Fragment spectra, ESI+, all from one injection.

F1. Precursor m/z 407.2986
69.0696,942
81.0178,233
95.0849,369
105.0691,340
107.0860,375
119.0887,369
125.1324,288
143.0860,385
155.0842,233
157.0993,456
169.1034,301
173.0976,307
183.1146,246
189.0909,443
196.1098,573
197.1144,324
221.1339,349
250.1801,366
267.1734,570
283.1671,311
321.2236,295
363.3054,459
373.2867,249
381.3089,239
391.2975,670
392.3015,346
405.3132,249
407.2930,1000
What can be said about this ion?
Precursor loses CO2 to 363.3054. Low-mass fragments fit 143.0860 C11H11+, 125.1324 C9H17+, 107.0860 C8H11+, 105.0691 C8H9+, 95.0849 C7H11+, 69.0696 C5H9+. Tentative formulas, best first: C20H43N2O4S+ 0.17. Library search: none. RT 688 s.

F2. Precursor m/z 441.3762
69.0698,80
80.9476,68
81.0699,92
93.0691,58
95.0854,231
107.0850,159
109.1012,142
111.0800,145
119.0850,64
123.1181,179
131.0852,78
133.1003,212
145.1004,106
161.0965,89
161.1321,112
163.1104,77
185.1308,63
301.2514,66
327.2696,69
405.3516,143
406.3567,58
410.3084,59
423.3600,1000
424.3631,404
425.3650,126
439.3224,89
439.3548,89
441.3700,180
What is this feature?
C30H49O2+; most likely C30H48O2 as [M+H]+. No structure assigned. RT 690 s.
Fragment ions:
441.3700 C30H49O2+ (precursor)
423.3600 C30H47O+ (loss of H2O)
405.3516 C30H45+ (loss of 2 H2O)
327.2696 C23H35O+
301.2514 C21H33O+
185.1308 C14H17+
163.1104 C11H15O+
161.1321 C12H17+
161.0965 C11H13O+
145.1004 C11H13+
133.1003 C10H13+
131.0852 C10H11+
119.0850 C9H11+
111.0800 C7H11O+
109.1012 C8H13+
107.0850 C8H11+
95.0854 C7H11+
93.0691 C7H9+
81.0699 C6H9+
69.0698 C5H9+

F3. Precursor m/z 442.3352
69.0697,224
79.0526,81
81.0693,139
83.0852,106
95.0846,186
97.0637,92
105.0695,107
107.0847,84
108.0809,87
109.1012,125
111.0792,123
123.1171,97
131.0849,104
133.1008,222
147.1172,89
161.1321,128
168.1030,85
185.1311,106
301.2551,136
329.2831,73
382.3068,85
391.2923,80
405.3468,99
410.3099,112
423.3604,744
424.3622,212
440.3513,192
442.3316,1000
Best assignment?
Low-mass fragments fit 161.1321 C12H17+, 147.1172 C11H15+, 133.1008 C10H13+, 131.0849 C10H11+, 123.1171 C9H15+, 109.1012 C8H13+, 108.0809 C7H10N+, 107.0847 C8H11+, 105.0695 C8H9+, 83.0852 C6H11+, 81.0693 C6H9+, 69.0697 C5H9+. No formula scored well. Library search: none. RT 699 s.

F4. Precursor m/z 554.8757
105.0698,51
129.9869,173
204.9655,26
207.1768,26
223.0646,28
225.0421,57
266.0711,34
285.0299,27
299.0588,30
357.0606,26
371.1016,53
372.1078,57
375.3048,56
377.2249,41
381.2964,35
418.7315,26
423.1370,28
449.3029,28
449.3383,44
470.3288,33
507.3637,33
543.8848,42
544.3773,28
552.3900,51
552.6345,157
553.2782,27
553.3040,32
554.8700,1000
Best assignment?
Low-mass fragments fit 105.0698 C8H9+. No formula scored well. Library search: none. RT 702 s.

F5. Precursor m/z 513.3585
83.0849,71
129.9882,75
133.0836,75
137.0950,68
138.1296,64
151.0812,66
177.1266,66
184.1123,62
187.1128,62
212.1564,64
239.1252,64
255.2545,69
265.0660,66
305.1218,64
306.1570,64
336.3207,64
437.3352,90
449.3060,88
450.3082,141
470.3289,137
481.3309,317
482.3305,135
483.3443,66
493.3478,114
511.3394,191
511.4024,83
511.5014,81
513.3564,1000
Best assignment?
Precursor loses HF to 493.3478, CH2O to 483.3443. Low-mass fragments fit 83.0849 C6H11+. No formula scored well. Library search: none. RT 702 s.

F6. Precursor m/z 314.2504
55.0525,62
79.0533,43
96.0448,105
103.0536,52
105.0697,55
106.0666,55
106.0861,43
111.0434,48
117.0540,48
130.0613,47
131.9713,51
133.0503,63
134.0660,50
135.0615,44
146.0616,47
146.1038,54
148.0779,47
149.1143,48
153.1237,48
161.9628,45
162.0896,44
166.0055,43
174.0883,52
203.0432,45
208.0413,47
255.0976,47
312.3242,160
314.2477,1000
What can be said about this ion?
Low-mass fragments fit 106.0861 C4H12NO2+, 105.0697 C8H9+, 103.0536 C8H7+, 96.0448 C5H6NO+. No formula scored well. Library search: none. RT 707 s.

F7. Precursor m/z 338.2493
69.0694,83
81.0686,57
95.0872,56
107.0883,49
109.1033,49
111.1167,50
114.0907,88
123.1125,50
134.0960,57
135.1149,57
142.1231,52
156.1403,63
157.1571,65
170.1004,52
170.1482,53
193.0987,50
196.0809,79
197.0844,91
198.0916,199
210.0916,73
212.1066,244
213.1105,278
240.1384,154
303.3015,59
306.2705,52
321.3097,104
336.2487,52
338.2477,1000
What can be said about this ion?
Low-mass fragments fit 142.1231 C8H16NO+, 134.0960 C9H12N+, 111.1167 C8H15+, 69.0694 C5H9+. No formula scored well. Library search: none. RT 708 s.

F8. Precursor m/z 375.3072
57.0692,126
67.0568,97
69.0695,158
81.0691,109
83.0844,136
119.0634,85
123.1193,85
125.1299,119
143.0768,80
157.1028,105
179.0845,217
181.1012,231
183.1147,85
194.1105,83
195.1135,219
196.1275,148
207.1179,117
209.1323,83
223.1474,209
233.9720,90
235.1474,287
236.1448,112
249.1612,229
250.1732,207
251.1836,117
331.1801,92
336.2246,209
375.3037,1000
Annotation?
Tentative composition C28H39+. A better scan would help confirm this. RT 710 s.

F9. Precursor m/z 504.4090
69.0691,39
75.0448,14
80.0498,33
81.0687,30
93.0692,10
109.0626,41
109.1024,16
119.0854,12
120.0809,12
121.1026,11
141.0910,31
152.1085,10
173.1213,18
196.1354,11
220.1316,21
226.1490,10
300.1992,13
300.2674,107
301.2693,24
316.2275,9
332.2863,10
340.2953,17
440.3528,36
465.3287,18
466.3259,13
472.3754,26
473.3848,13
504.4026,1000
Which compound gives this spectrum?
Precursor loses CH4O to 472.3754. Low-mass fragments fit 120.0809 C8H10N+, 119.0854 C9H11+, 93.0692 C7H9+, 80.0498 C5H6N+, 75.0448 C3H7O2+, 69.0691 C5H9+. No formula scored well. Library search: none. RT 720 s.

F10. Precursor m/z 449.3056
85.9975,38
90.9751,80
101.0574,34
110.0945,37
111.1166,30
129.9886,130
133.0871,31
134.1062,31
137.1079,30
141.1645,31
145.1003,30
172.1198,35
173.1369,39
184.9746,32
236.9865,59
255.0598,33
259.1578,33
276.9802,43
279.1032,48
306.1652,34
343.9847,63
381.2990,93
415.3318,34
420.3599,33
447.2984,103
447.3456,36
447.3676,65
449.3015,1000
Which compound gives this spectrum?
Low-mass fragments fit 145.1003 C11H13+, 141.1645 C10H21+, 137.1079 C8H13N2+, 111.1166 C8H15+. No formula scored well. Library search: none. RT 721 s.

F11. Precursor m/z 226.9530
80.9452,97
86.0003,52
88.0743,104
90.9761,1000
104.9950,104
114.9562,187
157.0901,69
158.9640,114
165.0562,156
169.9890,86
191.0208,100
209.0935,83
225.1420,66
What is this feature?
Reads as salt cluster ion (C3H3O6Na4+). RT 736 s.

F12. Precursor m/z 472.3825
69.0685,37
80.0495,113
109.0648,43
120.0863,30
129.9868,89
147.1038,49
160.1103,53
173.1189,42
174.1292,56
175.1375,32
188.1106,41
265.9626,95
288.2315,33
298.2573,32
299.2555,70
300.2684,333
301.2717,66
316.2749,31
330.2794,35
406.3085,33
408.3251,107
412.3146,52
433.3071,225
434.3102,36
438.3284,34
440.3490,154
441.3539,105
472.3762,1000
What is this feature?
Tentative composition C30H50NO3+. RT 739 s.
Fragment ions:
472.3762 C30H50NO3+ (precursor)
440.3490 C29H46NO2+ (loss of CH4O)
408.3251 C28H42NO+ (loss of C2H8O2)
406.3085 C28H40NO+ (loss of C2H10O2)
330.2794 C22H36NO+
300.2684 C21H34N+
299.2555 C18H35O3+
288.2315 C19H30NO+
173.1189 C12H15N+•
147.1038 C10H13N+•
109.0648 C7H9O+
80.0495 C5H6N+

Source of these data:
Species: Stachybotrys
Mass spectrometer: Xevo G2 Q-Tof
Study: Stachybotrys at
